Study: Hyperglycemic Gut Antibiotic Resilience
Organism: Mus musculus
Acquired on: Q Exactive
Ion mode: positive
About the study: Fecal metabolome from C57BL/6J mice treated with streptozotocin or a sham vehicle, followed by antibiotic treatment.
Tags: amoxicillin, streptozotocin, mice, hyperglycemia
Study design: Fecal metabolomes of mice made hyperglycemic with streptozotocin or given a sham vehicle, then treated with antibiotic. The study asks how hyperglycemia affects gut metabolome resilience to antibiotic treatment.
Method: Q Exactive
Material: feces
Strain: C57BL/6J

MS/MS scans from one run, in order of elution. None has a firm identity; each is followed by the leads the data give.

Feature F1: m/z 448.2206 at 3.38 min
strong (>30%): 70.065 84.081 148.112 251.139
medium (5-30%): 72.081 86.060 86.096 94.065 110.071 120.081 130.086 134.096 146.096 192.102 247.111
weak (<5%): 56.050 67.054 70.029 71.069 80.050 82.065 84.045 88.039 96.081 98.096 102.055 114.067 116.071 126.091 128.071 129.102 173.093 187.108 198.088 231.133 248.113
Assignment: Fragments with one fitting formula: 86.096 C5H12N+, 84.081 C5H10N+, 70.065 C4H8N+. Often a marker: 84.081 (lysine or pipecolate immonium), 70.065 (proline immonium); isomers are possible. No confident formula. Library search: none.

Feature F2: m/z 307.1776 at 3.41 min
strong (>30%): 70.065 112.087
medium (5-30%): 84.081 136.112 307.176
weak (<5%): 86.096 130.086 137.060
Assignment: C15H23N4O3+; most likely C15H22N4O3 as [M+H]+. No structure assigned. This scan alone may not settle the call. (p = 0.71)

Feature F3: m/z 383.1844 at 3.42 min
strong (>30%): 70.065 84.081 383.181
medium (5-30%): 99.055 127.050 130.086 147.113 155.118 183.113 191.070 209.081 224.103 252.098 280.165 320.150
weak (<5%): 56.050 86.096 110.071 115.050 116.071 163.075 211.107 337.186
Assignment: Ion formula probably C18H27N2O7+. Likely class: Carboxylic acids and derivatives. This scan alone may not settle the call. (p = 0.70)

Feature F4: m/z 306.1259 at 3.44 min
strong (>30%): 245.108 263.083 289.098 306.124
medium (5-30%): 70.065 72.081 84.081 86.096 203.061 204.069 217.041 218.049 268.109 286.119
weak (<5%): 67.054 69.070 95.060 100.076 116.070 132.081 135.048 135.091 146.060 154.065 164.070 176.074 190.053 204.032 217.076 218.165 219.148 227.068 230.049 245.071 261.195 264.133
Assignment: Precursor loses NH3 to 289.098, HF to 286.119. [M+H]+ of C15H16FN3O3, probably NCCNc1cc2c(cc1F)c(=O)c(C(=O)O)cn2C1CC1. Likely class: Quinolines and derivatives. (p = 0.75).
Candidates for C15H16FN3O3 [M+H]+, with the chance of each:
- NCCNc1cc2c(cc1F)c(=O)c(C(=O)O)cn2C1CC1 0.75
- other 0.25

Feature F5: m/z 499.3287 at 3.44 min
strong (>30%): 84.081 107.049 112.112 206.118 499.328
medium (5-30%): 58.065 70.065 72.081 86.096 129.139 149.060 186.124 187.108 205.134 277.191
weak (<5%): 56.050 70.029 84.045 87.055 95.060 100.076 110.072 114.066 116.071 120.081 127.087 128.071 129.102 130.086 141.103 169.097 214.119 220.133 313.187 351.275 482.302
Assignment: [M+H]+ of C28H42N4O4; a weak lead is O=C(CCc1ccccc1O)NCCCNCCCCNCCCNC(=O)CCc1ccccc1O or something close to it. Likely class: Phenols. (p = 0.51).
Candidates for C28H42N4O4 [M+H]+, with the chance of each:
- O=C(CCc1ccccc1O)NCCCNCCCCNCCCNC(=O)CCc1ccccc1O 0.17
- NCCCNCCCCN(CCCNC(=O)CCc1ccc(O)cc1)C(=O)CCc1ccc(O)cc1 (in silico) 0.07
- O=C(CCc1ccc(O)cc1)NCCCNCCCCNCCCNC(=O)CCc1ccc(O)cc1 0.04
- other 0.72

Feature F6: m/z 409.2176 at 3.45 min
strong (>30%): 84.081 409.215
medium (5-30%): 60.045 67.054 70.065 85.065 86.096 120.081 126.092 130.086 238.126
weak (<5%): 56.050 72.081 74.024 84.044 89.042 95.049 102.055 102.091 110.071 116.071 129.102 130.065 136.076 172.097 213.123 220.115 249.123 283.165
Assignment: Fragments with one fitting formula: 86.096 C5H12N+, 84.081 C5H10N+, 70.065 C4H8N+. Often a marker: 84.081 (lysine or pipecolate immonium), 70.065 (proline immonium); isomers are possible. Formula candidates: C17H33N2O9+ (score 0.09, explains 100%). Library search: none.

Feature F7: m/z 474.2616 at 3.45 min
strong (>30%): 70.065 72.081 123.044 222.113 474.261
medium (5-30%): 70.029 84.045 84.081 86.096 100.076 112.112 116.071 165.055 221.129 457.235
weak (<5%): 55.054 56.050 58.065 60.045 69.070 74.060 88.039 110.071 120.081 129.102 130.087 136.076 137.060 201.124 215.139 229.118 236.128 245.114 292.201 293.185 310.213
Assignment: [M+H]+ of C25H35N3O6; a weak lead is NCCCCN(CCCNC(=O)CCc1ccc(O)c(O)c1)C(=O)CCc1ccc(O)c(O)c1 or something close to it. Likely class: Phenols. (p = 0.52).
Candidates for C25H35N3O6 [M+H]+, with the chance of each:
- NCCCCN(CCCNC(=O)CCc1ccc(O)c(O)c1)C(=O)CCc1ccc(O)c(O)c1 0.31
- Di-dihydrocaffeoyl spermidine, O=C(CCc1ccc(O)c(O)c1)NCCCCNCCCNC(=O)CCc1ccc(O)c(O)c1 0.14
- NCCCN(CCCCNC(=O)CCc1ccc(O)c(O)c1)C(=O)CCc1ccc(O)c(O)c1 0.07
- NCCCNCCCCN(C(=O)CCc1ccc(O)c(O)c1)C(=O)CCc1ccc(O)c(O)c1 0.06
- other 0.42

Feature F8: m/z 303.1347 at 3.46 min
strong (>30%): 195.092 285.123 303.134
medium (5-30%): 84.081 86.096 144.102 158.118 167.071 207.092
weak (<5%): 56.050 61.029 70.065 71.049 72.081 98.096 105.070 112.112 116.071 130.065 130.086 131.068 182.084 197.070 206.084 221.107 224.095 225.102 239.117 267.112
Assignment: Precursor loses H2O to 285.123. Tentatively Aspergillspin B, OCC(O)C(O)CC(O)c1nccc2c1[nH]c1ccccc12 (C16H18N2O4, [M+H]+). (p = 0.66).
Candidates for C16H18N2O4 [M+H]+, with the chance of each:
- Aspergillspin B, OCC(O)C(O)CC(O)c1nccc2c1[nH]c1ccccc12 0.66
- other 0.34

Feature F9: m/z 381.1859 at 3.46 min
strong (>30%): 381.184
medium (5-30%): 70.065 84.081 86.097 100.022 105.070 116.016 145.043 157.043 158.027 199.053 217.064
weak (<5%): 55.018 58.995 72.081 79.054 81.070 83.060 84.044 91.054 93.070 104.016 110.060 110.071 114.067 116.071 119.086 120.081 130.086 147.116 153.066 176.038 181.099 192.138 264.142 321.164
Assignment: Fragments with one fitting formula: 86.097 C5H12N+, 84.081 C5H10N+, 70.065 C4H8N+. Often a marker: 86.097 (leucine or isoleucine immonium), 84.081 (lysine or pipecolate immonium), 70.065 (proline immonium); isomers are possible. No confident formula. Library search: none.

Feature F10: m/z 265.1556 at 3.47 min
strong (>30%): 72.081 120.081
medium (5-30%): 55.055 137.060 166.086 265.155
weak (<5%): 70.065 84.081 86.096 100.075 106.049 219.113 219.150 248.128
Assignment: [M+H]+ of C14H20N2O3; probably Valylphenylalanine, CC(C)C(N)C(=O)NC(Cc1ccccc1)C(=O)O or a near isomer. Likely class: Carboxylic acids and derivatives. (p = 0.75).
Candidates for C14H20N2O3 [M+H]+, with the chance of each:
- Valylphenylalanine, CC(C)C(N)C(=O)NC(Cc1ccccc1)C(=O)O 0.75
- other 0.25

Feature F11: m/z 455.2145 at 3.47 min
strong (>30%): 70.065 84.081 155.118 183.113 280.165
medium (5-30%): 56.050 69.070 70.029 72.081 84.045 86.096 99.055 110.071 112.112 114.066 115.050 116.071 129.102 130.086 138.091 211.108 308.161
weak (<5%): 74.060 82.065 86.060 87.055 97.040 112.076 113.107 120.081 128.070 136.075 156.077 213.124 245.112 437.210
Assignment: Ion formula probably C20H31N4O8+. (p = 0.56)

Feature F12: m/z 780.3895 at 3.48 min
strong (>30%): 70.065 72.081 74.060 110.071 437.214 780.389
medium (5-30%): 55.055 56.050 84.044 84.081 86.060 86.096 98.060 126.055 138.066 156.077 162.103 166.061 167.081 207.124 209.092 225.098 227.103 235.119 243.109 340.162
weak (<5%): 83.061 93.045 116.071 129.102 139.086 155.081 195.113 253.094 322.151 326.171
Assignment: Ion formula probably C34H54N9O12+. (p = 0.59).
Candidates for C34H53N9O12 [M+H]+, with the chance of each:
- CC(=O)NC(C(=O)NC(C(=O)NC(C(=O)N1CCCC1C(=O)N1CCCC1C(=O)NC(Cc1cnc[nH]1)C(=O)NC(CO)C(=O)O)C(C)C)C(C)O)C(C)O (in silico) 0.14
- other 0.86

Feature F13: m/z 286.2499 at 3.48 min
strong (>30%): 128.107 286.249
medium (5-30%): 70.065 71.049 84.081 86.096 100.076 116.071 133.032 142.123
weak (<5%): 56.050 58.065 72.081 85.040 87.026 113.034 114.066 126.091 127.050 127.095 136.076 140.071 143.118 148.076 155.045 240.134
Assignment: Fragments with one fitting formula: 116.071 C5H10NO2+, 86.096 C5H12N+, 70.065 C4H8N+. Often a marker: 86.096 (leucine or isoleucine immonium); isomers are possible. No confident formula. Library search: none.

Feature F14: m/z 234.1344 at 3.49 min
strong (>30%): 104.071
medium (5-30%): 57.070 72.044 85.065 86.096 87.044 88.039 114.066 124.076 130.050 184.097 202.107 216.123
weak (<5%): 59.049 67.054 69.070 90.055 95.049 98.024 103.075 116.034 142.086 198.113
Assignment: Precursor loses H2O to 216.123. Tentatively Methyl pantothenate, COC(=O)CCNC(=O)C(O)C(C)(C)CO (C10H19NO5, [M+H]+). Likely class: Carboxylic acids and derivatives. (p = 0.64).
Candidates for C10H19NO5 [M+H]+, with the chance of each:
- Methyl pantothenate, COC(=O)CCNC(=O)C(O)C(C)(C)CO 0.64
- other 0.36

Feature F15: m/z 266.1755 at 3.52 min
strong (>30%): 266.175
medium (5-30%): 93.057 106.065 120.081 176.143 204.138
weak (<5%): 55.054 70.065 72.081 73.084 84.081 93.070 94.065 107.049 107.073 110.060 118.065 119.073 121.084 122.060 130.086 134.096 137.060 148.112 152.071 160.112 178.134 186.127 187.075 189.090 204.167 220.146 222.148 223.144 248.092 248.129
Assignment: Fragment formulas: 204.138 C13H18NO+, 176.143 C12H18N+, 106.065 C7H8N+. Ion formula probably C15H24NO3+. (p = 0.70)
